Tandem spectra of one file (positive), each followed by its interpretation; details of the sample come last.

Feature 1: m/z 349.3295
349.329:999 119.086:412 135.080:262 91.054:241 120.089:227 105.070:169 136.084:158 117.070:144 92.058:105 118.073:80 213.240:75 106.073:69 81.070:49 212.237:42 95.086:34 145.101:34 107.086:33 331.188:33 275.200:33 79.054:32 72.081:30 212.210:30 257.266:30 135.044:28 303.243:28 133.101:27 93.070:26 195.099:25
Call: Best ion formula, uncertain: C23H42NO+. What was isolated is the M+1 isotope of that ion. It comes off at 9.8 min.

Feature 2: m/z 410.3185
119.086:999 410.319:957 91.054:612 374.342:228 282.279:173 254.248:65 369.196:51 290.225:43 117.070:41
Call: Precursor loses HCl to 374.342. Fragments with one fitting formula: 119.086 C9H11+, 91.054 C7H7+. Possible markers: 91.054 (benzyl or tropylium). It comes off at 9.9 min.

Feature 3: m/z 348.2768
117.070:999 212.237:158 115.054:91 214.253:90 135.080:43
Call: Fragments with one fitting formula: 117.070 C9H9+, 115.054 C9H7+. It comes off at 10.0 min.

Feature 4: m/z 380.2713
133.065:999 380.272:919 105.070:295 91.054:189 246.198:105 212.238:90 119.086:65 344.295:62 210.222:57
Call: Candidate ion formulas, none certain: C22H39NO2P+, score 0.09. Fragments with one fitting formula: 119.086 C9H11+, 105.070 C8H9+, 91.054 C7H7+. Possible markers: 91.054 (benzyl or tropylium). It comes off at 10.0 min.

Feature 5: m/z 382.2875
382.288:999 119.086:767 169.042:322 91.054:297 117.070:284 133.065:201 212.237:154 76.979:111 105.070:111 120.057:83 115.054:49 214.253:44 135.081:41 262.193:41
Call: Fragments with one fitting formula: 135.081 C9H11O+, 119.086 C9H11+, 117.070 C9H9+, 115.054 C9H7+, 105.070 C8H9+, 91.054 C7H7+. Possible markers: 91.054 (benzyl or tropylium). It comes off at 10.0 min.

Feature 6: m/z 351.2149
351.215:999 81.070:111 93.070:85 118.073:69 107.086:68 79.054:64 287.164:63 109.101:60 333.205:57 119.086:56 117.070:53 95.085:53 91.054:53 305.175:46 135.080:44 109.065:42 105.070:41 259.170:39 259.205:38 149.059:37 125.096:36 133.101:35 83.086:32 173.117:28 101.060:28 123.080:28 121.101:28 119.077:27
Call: Best ion formula, uncertain: C20H31O5+. A better scan would help confirm this. It comes off at 10.0 min.
Peak formulas, by exact mass: 79.054: C6H7+; 81.070: C6H9+; 83.086: C6H11+; 91.054: C7H7+; 93.070: C7H9+; 95.085: C7H11+; 101.060: C5H9O2+; 105.070: C8H9+; 107.086: C8H11+; 109.065: C7H9O+; 109.101: C8H13+; 117.070: C9H9+; 119.086: C9H11+; 121.101: C9H13+; 123.080: C8H11O+; 125.096: C8H13O+; 133.101: C10H13+; 135.080: C9H11O+; 149.059: C9H9O2+; 173.117: C9H17O3+; 259.170: C17H23O2+ (C3H8O3 lost); 259.205: C18H27O+ (C2H4O4 lost); 287.164: C18H23O3+ (C2H8O2 lost); 305.175: C18H25O4+ (C2H6O lost); 333.205: C20H29O4+ (H2O lost); 351.215: C20H31O5+ precursor

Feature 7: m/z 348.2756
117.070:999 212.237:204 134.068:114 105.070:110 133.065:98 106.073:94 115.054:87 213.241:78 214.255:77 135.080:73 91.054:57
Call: Candidate ion formulas, none certain: C18H38NO5+, score 0.18. Fragments with one fitting formula: 135.080 C9H11O+, 117.070 C9H9+, 115.054 C9H7+, 105.070 C8H9+, 91.054 C7H7+. It comes off at 10.0 min.

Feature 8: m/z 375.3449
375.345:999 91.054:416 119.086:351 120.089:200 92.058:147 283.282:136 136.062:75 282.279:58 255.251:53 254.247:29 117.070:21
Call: Likely formula C25H43NO ([M+H]+, ion C25H44NO+). What was isolated is the M+1 isotope of that ion. It comes off at 10.0 min.

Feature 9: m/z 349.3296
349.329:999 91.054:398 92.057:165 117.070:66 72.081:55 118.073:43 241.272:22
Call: Best ion formula, uncertain: C23H42NO+. What was isolated is the M+1 isotope of that ion. It comes off at 10.1 min.

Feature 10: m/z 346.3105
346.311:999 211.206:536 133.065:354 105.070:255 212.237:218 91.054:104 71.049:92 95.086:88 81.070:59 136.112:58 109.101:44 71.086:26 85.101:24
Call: Likely formula C23H39NO ([M+H]+, ion C23H40NO+). A better scan would help confirm this. It comes off at 10.1 min.
Peak formulas, by exact mass: 71.049: C4H7O+; 71.086: C5H11+; 81.070: C6H9+; 85.101: C6H13+; 91.054: C7H7+; 95.086: C7H11+; 105.070: C8H9+; 109.101: C8H13+; 133.065: C9H9O+; 136.112: C9H14N+; 211.206: C14H27O+; 212.237: C14H30N+; 346.311: C23H40NO+ precursor

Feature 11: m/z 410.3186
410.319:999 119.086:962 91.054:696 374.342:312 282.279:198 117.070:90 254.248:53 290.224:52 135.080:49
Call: Precursor loses HCl to 374.342. Fragments with one fitting formula: 135.080 C9H11O+, 119.086 C9H11+, 117.070 C9H9+, 91.054 C7H7+. Possible markers: 91.054 (benzyl or tropylium). It comes off at 10.1 min.

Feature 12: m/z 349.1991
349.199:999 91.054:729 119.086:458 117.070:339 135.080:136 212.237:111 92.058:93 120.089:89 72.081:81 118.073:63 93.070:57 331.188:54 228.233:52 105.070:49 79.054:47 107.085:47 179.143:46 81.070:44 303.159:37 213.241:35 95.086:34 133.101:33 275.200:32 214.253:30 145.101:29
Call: Best ion formula, uncertain: C18H30NaO5+. It comes off at 10.1 min.
Peak formulas, by exact mass: 79.054: C6H7+; 81.070: C6H9+; 91.054: C7H7+; 93.070: C7H9+; 95.086: C7H11+; 105.070: C8H9+; 107.085: C8H11+; 117.070: C9H9+; 119.086: C9H11+; 133.101: C10H13+; 135.080: C9H11O+; 145.101: C11H13+; 179.143: C12H19O+; 275.200: C18H27O2+ (H3NaO3 lost); 331.188: C18H28NaO4+ (H2O lost); 349.199: C18H30NaO5+ precursor

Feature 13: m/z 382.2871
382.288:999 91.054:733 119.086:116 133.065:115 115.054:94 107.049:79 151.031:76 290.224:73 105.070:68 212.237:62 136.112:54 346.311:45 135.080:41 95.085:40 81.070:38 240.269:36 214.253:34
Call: Fragments with one fitting formula: 136.112 C9H14N+, 135.080 C9H11O+, 119.086 C9H11+, 115.054 C9H7+, 107.049 C7H7O+, 105.070 C8H9+, 95.085 C7H11+, 91.054 C7H7+, 81.070 C6H9+. Possible markers: 91.054 (benzyl or tropylium). It comes off at 10.1 min.

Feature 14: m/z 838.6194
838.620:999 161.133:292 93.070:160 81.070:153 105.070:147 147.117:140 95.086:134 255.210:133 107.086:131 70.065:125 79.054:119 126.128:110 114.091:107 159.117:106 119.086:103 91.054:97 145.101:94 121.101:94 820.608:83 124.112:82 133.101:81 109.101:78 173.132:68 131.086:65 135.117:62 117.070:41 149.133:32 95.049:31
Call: Precursor loses H2O to 820.608. Fragments with one fitting formula: 173.132 C13H17+, 161.133 C12H17+, 159.117 C12H15+, 149.133 C11H17+, 147.117 C11H15+, 145.101 C11H13+, 135.117 C10H15+, 133.101 C10H13+, 131.086 C10H11+, 126.128 C8H16N+, 124.112 C8H14N+, 121.101 C9H13+, 119.086 C9H11+, 117.070 C9H9+, 114.091 C6H12NO+, 109.101 C8H13+, 107.086 C8H11+, 105.070 C8H9+, 95.086 C7H11+, 95.049 C6H7O+, 93.070 C7H9+, 91.054 C7H7+, 81.070 C6H9+, 79.054 C6H7+, 70.065 C4H8N+. Possible markers: 91.054 (benzyl or tropylium), 70.065 (proline immonium). It comes off at 10.2 min.

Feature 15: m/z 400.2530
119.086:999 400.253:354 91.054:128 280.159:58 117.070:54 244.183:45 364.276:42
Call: Best ion formula, uncertain: C23H40Cl2N+. It comes off at 10.2 min.
Peak formulas, by exact mass: 91.054: C7H7+; 117.070: C9H9+; 119.086: C9H11+; 244.183: C14H27ClN+; 280.159: C14H28Cl2N+; 364.276: C23H39ClN+ (HCl lost); 400.253: C23H40Cl2N+ precursor

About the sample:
Organism or sample type: Solanum lycopersicum
Acquired on: Q Exactive
Study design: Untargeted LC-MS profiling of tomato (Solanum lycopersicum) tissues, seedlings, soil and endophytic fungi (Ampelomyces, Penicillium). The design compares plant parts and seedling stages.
Material: Seedling
Time: 48h
Extract: methanol-water (1:1)
Method: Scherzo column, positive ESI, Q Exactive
Data set: Tomato Endophyte Positive Mode
Keywords: Tomato, Endophyte
Repository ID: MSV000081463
